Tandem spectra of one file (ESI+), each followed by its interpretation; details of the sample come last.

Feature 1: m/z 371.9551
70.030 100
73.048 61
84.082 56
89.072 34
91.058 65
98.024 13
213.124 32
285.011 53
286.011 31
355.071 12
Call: Low-mass fragments fit 98.024 C4H4NO2+, 89.072 C3H9N2O+, 84.082 C5H10N+, 70.030 C3H4NO+. Retention time: 401 s.

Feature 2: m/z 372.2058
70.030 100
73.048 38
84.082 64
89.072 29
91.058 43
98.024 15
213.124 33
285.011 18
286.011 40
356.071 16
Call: Low-mass fragments fit 98.024 C4H4NO2+, 89.072 C3H9N2O+, 84.082 C5H10N+, 70.030 C3H4NO+. Retention time: 401 s.

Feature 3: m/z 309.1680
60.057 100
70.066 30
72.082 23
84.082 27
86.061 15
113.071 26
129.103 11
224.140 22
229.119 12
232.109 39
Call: Tentative composition C12H25N2O7+. The call may need more than this one scan. Retention time: 402 s.
Ranked candidates for C12H24N2O7 [M+H]+: fructosyl-lysine, NC(CCCCNCC(=O)C(O)C(O)C(O)CO)C(=O)O, p=0.12 | NCCCCC(NCC(=O)C(O)C(O)C(O)CO)C(=O)O, p=0.06 | other, p=0.82

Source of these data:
Sample origin: Mus musculus
MS platform: Q-Exactive
Study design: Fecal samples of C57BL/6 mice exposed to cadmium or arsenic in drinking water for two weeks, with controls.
Sample metadata: strain: C57BL/6; method: nanoLC Q-Exactive positive DDA; material: feces; medium: drinking water; time: 2 weeks exposure
Dataset: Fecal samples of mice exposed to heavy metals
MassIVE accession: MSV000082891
